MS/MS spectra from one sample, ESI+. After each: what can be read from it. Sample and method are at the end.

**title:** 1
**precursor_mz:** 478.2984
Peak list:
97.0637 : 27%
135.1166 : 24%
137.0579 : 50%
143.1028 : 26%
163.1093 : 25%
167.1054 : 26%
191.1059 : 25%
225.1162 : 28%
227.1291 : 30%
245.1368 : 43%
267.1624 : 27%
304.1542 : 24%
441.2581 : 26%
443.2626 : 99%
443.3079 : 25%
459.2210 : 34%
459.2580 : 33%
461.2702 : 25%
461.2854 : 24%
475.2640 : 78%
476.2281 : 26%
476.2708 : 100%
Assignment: Mass differences fit NH3 to 461.2702, H2O + NH3 to 443.2626. By mass alone: 135.1166 C10H15+. RT = 269 s

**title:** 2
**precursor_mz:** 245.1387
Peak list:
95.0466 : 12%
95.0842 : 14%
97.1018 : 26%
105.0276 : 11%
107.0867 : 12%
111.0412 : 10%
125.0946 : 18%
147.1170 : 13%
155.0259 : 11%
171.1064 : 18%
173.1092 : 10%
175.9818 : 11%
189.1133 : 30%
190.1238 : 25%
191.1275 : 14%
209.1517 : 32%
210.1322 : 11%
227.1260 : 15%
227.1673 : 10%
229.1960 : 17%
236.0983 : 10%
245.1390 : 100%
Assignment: Best ion formula, uncertain: C12H21O5+. A better scan would help confirm this. RT = 269 s

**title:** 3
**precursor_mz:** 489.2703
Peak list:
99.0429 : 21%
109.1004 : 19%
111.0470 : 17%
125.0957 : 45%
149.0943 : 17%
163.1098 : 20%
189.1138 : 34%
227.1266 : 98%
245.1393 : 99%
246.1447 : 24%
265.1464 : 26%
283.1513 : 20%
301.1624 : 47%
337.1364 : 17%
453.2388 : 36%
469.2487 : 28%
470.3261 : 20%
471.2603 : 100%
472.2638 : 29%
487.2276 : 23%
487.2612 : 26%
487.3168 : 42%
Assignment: Best ion formula, uncertain: C24H41O10+. A better scan would help confirm this. RT = 270 s

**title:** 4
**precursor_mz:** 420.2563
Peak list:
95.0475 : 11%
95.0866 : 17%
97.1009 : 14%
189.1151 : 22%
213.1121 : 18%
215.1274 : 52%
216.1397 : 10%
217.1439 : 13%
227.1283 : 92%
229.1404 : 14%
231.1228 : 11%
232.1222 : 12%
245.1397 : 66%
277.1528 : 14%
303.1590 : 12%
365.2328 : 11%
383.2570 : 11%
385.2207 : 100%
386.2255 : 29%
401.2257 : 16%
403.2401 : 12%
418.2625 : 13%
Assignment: Mass differences fit H2O + NH3 to 385.2207. By mass alone: 97.1009 C7H13+, 95.0866 C7H11+. RT = 270 s

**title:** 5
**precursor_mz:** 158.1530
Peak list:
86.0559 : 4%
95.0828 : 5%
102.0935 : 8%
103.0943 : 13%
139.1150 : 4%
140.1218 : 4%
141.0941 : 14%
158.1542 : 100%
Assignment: Best ion formula, uncertain: C9H20NO+. A better scan would help confirm this. RT = 271 s

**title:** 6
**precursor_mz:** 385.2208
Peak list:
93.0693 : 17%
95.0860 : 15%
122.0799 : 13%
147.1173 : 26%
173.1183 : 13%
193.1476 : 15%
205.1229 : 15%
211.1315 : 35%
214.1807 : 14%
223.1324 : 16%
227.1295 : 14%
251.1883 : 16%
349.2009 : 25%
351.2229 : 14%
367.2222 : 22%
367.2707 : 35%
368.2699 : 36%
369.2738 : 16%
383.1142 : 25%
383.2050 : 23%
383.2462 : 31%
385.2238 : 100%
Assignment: Best ion formula, uncertain: C20H33O7+. A better scan would help confirm this. RT = 273 s

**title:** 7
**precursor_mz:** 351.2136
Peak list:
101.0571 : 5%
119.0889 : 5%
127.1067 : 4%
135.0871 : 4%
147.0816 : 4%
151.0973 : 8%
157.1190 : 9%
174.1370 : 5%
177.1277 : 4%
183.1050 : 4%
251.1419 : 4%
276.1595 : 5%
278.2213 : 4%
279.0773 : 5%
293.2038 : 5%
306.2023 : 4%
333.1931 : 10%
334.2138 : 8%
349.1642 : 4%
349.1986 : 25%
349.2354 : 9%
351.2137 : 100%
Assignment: Best ion formula, uncertain: C20H31O5+. A better scan would help confirm this. RT = 275 s

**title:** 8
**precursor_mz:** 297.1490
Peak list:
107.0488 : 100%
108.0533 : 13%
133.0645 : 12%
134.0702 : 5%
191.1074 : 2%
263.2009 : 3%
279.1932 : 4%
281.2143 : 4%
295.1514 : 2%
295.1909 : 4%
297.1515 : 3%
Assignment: Likely formula C19H20O3 ([M+H]+, ion C19H21O3+). A better scan would help confirm this. Confidence 0.74. RT = 275 s.
Candidates for C19H20O3 [M+H]+, with the chance of each: Platyphyllenone, O=C(C=CCCc1ccc(O)cc1)CCc1ccc(O)cc1 (17%); not listed (83%)
Assigned peaks: 297.1515 = C19H21O3+ precursor; 133.0645 = C9H9O+; 107.0488 = C7H7O+

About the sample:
Species named by the depositors: Homo sapiens
Acquired on: maXis
Preparation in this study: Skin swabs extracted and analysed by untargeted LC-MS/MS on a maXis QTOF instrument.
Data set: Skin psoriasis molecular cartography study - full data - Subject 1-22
Tags: Skin, Psoriasis
Accession: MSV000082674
